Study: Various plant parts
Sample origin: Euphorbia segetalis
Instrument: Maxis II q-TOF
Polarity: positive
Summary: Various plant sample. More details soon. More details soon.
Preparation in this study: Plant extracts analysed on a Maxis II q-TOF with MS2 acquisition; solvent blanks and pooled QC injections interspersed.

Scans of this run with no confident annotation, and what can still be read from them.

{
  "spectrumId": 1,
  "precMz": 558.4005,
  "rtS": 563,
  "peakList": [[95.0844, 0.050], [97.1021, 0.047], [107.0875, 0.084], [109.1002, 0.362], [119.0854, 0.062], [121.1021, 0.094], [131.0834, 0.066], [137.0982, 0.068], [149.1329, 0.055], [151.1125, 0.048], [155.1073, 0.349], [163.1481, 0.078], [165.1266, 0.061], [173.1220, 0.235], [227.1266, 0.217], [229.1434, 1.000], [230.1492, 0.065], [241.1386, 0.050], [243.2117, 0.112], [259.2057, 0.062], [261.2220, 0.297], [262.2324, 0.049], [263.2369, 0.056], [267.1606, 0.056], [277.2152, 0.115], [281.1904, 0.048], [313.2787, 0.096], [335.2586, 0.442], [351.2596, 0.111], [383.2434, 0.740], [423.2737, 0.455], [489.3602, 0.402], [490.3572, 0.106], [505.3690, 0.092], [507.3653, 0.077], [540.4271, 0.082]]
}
Fragments with one fitting formula: 163.1481 C12H19+, 119.0854 C9H11+, 109.1002 C8H13+.

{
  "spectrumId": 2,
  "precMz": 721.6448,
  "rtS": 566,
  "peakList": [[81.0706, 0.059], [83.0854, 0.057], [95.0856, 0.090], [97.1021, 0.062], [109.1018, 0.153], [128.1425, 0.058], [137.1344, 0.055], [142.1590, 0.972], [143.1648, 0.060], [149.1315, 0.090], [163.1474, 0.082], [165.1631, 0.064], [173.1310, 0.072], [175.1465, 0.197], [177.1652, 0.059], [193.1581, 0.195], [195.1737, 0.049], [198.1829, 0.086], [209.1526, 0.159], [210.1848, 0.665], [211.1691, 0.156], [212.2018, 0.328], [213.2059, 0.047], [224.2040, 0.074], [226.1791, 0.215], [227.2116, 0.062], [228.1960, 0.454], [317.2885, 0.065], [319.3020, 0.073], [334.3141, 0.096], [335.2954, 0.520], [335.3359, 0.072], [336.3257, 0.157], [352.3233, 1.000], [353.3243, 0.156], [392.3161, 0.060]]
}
Fragments with one fitting formula: 165.1631 C12H21+, 163.1474 C12H19+, 149.1315 C11H17+, 142.1590 C9H20N+, 128.1425 C8H18N+, 95.0856 C7H11+, 83.0854 C6H11+.

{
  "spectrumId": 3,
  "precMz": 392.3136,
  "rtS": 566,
  "peakList": [[81.0179, 0.062], [95.0511, 0.030], [105.0708, 0.071], [107.0871, 0.058], [109.1011, 0.042, "C8H13+"], [119.0840, 0.042], [121.1013, 0.070], [133.1020, 0.067], [136.0732, 0.045, "C6H11NNaO+"], [145.1007, 0.106, "C11H13+"], [147.1158, 0.053, "C11H15+"], [149.0198, 0.031], [150.0867, 0.045], [157.1011, 0.046, "C12H13+"], [159.1167, 0.098, "C12H15+"], [161.0957, 0.042, "C11H13O+"], [163.1109, 0.039], [171.1156, 0.034], [173.1363, 0.045], [175.1138, 0.045], [178.1260, 0.051], [187.1485, 0.053, "C14H19+"], [192.1378, 0.041, "C12H18NO+"], [195.1272, 0.054], [221.1727, 0.188], [222.1864, 0.039], [233.1841, 0.034], [236.1617, 0.153, "C12H23NNaO2+"], [250.1798, 0.151], [262.1780, 1.000, "C14H25NNaO2+"], [263.1819, 0.083], [297.2087, 0.031], [374.3064, 0.136], [375.2728, 0.058], [375.3101, 0.035], [392.3140, 0.872, "C22H43NNaO3+ (precursor)"]]
}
C22H43NNaO3+; most likely C22H43NO3 as [M+Na]+. No structure assigned. Another ion of the same compound would help confirm this. Confidence 0.77.

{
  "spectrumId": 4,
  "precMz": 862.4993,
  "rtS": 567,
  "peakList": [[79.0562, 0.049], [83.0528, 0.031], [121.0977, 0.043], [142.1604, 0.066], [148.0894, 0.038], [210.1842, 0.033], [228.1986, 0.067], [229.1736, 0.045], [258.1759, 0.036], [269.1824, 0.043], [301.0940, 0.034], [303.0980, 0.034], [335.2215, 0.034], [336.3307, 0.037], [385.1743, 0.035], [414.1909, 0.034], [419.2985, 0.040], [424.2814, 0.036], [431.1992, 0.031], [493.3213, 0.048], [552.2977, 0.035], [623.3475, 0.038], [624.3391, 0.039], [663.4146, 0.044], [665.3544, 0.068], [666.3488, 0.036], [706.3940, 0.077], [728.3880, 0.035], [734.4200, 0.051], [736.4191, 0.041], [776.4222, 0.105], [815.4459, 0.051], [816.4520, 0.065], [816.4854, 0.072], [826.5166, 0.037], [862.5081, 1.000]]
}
Mass differences fit C2H6O to 816.4520.

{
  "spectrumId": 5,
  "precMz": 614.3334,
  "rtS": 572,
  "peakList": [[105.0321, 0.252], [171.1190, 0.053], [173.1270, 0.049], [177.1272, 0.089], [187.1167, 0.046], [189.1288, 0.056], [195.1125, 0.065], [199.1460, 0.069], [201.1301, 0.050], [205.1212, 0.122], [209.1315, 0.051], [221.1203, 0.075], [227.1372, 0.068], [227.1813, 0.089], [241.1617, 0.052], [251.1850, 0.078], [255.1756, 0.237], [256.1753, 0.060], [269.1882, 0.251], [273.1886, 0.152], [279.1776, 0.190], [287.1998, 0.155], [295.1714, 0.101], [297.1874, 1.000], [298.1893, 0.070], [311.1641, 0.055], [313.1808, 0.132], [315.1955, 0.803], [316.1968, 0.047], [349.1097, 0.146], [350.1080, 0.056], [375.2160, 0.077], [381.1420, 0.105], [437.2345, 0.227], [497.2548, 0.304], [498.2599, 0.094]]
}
Ion formula C34H48NO9+; adduct and structure open. This scan alone may not settle the call.

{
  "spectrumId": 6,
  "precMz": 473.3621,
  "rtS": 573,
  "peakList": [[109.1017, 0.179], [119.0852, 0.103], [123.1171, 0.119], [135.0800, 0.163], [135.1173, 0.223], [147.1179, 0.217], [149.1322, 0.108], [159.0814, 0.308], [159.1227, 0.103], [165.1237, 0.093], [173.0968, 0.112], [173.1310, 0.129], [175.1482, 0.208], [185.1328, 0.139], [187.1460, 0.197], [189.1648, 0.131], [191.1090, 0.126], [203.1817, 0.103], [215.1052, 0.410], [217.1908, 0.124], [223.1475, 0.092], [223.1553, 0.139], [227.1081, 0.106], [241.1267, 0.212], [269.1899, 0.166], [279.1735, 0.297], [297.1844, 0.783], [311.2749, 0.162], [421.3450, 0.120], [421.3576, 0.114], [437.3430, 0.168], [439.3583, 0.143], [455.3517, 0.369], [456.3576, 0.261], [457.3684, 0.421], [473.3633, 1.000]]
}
Ion formula C30H49O4+; adduct and structure open.

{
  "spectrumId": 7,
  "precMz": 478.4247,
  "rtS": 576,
  "peakList": [[95.0857, 0.083, "C7H11+"], [109.0995, 0.251], [121.1021, 0.144], [127.1117, 0.088, "C8H15O+"], [135.1173, 0.112, "C10H15+"], [149.1329, 0.135, "C11H17+"], [161.1319, 0.106, "C12H17+"], [163.1462, 0.062], [173.1312, 0.074, "C13H17+"], [175.1512, 0.087], [177.1652, 0.101], [189.1655, 0.101], [191.1793, 0.478, "C14H23+"], [192.1796, 0.071], [201.1634, 0.064, "C15H21+"], [203.1804, 0.121], [205.1927, 0.146], [207.1718, 0.084], [217.1938, 0.265, "C16H25+"], [219.2129, 0.113], [229.1930, 0.084], [231.2102, 0.066, "C17H27+"], [233.1898, 0.086, "C16H25O+"], [247.2088, 0.071], [251.2005, 0.064, "C16H27O2+"], [407.3682, 0.073, "C30H47+ (loss of H9NO3)"], [425.3786, 1.000, "C30H49O+ (loss of 2 H2O + NH3)"], [426.3826, 0.190], [427.3584, 0.071], [442.3732, 0.090], [443.3877, 0.941, "C30H51O2+ (loss of H2O + NH3)"], [444.3886, 0.190], [460.3884, 0.076], [461.3665, 0.108], [461.3998, 0.120, "C30H53O3+ (loss of NH3)"], [478.4253, 0.124, "C30H56NO3+ (precursor)"]]
}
[M+NH4]+ of C30H52O3; a weak lead is Cabraleadiol, CC(C)(O)C1CCC(C)(C2CCC3(C)C2CCC2C4(C)CCC(O)C(C)(C)C4CCC23C)O1 or something close to it. Confidence 0.50.
Chance of each structure for C30H52O3 [M+NH4]+: 0.18 Cabraleadiol, CC(C)(O)C1CCC(C)(C2CCC3(C)C2CCC2C4(C)CCC(O)C(C)(C)C4CCC23C)O1; 0.04 C=C(CCC(O)C(C)(C)O)C1CCC2(C)C1CCC1C3(C)CCC(O)C(C)(C)C3CCC12C; 0.03 Protopanaxadiol, CC(C)=CCCC(C)(O)C1CCC2(C)C1C(O)CC1C3(C)CCC(O)C(C)(C)C3CCC12C; 0.75 none of these

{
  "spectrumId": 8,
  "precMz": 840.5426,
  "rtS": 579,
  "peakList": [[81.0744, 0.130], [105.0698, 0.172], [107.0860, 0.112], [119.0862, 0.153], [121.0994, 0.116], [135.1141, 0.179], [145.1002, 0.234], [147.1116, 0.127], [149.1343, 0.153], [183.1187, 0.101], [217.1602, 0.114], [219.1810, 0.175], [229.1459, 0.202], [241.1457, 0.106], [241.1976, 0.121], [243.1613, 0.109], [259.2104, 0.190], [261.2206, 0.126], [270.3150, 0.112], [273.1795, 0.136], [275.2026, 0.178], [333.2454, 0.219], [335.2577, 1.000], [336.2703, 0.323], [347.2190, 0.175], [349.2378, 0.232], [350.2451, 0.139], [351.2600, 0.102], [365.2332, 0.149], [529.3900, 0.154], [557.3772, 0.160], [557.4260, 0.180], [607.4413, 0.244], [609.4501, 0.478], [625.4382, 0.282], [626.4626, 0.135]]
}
Fragments with one fitting formula: 145.1002 C11H13+, 107.0860 C8H11+, 105.0698 C8H9+.

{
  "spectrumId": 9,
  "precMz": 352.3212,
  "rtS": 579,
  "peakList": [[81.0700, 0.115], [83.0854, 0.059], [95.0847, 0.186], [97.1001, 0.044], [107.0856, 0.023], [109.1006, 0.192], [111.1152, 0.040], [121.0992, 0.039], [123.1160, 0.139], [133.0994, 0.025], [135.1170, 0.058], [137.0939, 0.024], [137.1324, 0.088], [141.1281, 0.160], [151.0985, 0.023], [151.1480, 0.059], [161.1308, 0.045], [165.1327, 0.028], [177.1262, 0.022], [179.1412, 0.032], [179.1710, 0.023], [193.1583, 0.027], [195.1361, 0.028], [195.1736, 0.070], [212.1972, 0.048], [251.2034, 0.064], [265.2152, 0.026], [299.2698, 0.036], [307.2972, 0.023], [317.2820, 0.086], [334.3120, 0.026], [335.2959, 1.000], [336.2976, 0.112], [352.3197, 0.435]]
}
Ion formula C22H42NO2+; adduct and structure open. This scan alone may not settle the call.

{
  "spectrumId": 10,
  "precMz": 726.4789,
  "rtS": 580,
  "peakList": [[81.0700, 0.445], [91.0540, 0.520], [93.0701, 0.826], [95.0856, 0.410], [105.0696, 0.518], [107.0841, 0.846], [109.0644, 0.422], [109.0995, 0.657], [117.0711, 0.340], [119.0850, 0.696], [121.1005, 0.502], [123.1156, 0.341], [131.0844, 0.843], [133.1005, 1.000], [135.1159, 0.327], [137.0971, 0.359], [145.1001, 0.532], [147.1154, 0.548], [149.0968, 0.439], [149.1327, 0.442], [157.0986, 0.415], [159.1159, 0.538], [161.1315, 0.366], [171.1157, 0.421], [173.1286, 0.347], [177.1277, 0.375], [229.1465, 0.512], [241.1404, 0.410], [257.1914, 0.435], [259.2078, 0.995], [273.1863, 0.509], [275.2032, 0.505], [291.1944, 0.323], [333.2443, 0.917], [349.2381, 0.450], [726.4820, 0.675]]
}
Fragments with one fitting formula: 171.1157 C13H15+, 161.1315 C12H17+, 159.1159 C12H15+, 149.1327 C11H17+, 145.1001 C11H13+, 135.1159 C10H15+, 119.0850 C9H11+, 105.0696 C8H9+, 95.0856 C7H11+, 93.0701 C7H9+, 91.0540 C7H7+, 81.0700 C6H9+. Commonly read as 91.0540 (benzyl or tropylium), though other structures fit.

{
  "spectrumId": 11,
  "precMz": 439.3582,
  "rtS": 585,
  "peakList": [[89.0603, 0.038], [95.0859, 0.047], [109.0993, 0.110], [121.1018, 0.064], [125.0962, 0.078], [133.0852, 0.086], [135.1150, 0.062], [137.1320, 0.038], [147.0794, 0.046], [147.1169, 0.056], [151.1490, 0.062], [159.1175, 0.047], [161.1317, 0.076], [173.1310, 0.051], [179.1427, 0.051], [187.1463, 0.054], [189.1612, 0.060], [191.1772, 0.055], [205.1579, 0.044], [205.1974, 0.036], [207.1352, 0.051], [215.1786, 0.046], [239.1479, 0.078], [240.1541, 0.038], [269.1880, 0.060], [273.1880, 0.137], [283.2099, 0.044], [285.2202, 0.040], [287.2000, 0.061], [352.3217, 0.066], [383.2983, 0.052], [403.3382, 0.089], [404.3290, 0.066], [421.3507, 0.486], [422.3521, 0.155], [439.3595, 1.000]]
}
Fragments with one fitting formula: 161.1317 C12H17+, 147.1169 C11H15+, 137.1320 C10H17+, 125.0962 C8H13O+, 95.0859 C7H11+, 89.0603 C4H9O2+.

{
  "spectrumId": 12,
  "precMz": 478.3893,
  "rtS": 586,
  "peakList": [[83.0868, 0.033], [109.0641, 0.037], [109.1001, 0.022], [111.1173, 0.050, "C8H15+"], [123.1162, 0.024], [137.0592, 0.529, "C8H9O2+"], [138.0645, 0.031], [149.1331, 0.025], [155.0703, 1.000, "C8H11O3+"], [156.0750, 0.046], [163.1444, 0.026], [289.2892, 0.062, "C21H37+"], [307.3008, 0.242], [308.3033, 0.040], [424.3656, 0.021], [425.3724, 0.029], [431.3508, 0.121, "C28H47O3+ (loss of CH5NO)"], [432.3600, 0.026], [433.3659, 0.032], [442.3720, 0.055], [443.3569, 0.094], [460.3845, 0.153], [461.3645, 0.631], [462.3666, 0.098], [478.3922, 0.117, "C29H52NO4+ (precursor)"]]
}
Ion formula C29H52NO4+; adduct and structure open. This scan alone may not settle the call. Confidence 0.93.

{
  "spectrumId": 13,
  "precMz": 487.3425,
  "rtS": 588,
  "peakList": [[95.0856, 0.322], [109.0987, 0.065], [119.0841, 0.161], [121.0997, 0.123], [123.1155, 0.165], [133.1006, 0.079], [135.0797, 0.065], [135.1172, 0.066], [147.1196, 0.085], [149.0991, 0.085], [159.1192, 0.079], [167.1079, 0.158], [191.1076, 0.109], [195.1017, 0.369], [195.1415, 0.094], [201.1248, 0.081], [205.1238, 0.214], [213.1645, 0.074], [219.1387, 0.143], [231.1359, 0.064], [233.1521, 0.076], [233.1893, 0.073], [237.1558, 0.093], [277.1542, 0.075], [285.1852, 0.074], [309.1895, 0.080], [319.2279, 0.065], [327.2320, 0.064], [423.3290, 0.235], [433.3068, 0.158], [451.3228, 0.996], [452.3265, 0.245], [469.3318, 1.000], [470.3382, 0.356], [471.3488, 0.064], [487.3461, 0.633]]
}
Mass differences fit H2O to 469.3318. Fragments with one fitting formula: 135.1172 C10H15+, 95.0856 C7H11+.

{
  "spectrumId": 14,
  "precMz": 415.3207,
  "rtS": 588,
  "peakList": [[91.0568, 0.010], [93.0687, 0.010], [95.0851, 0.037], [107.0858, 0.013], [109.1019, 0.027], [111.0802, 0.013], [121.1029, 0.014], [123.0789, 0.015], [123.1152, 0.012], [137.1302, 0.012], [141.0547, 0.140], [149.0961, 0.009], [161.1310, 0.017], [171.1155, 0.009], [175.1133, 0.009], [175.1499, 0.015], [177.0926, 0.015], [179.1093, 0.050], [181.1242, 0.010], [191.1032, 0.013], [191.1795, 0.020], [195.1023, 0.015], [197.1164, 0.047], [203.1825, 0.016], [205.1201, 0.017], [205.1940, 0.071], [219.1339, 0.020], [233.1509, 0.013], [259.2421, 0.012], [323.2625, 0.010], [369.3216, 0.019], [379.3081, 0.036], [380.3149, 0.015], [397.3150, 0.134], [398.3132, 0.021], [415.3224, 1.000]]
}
Fragments with one fitting formula: 149.0961 C10H13O+, 141.0547 C7H9O3+, 111.0802 C7H11O+, 107.0858 C8H11+, 95.0851 C7H11+.

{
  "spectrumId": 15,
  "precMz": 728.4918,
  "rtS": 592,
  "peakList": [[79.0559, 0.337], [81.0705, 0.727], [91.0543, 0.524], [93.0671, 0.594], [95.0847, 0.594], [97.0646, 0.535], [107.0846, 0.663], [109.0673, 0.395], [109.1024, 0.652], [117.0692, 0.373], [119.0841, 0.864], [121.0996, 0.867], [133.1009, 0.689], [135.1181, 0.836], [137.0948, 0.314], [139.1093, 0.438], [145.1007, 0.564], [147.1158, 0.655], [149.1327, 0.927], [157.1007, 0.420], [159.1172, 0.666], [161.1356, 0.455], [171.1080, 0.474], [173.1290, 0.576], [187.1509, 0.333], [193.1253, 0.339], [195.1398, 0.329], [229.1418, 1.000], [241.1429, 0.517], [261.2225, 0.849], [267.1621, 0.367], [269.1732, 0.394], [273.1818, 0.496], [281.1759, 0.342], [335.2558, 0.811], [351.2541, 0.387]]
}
Ion formula probably C39H70NO11+. This scan alone may not settle the call.
